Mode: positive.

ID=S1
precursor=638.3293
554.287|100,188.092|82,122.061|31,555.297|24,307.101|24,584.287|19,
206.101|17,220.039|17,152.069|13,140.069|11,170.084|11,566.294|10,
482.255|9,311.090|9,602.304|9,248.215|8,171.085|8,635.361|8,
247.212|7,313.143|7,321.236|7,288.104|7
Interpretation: Ranked ion formulas (unconfirmed): C29H53NO12P+ (93% of fragment height). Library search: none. Elutes at 10.6 min.

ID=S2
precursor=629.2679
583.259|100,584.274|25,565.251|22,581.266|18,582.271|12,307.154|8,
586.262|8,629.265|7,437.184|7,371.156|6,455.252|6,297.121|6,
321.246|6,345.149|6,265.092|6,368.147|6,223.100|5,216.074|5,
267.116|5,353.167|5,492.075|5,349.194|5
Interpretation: Neutral losses: CH2O2 to 583.259, CH4S to 581.266, CH2O2 + H2O to 565.251. Ranked ion formulas (unconfirmed): C32H41N2O11+ (96% of fragment height). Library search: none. Elutes at 10.7 min.

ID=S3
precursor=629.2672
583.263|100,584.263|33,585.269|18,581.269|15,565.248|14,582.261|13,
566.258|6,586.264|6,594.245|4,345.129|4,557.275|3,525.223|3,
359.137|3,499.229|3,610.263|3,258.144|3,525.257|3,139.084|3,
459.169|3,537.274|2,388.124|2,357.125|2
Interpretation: Neutral losses: CH2O2 to 583.263, CH2O2 + H2O to 565.248. Ranked ion formulas (unconfirmed): C39H37N2O6+ (94% of fragment height). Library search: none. Elutes at 10.8 min.

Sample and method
Source given for the study: Colostethus panamansis
Instrument: maXis
Extract: ethyl acetate
Medium: R2A broth
Setting: dorsal skin
Study: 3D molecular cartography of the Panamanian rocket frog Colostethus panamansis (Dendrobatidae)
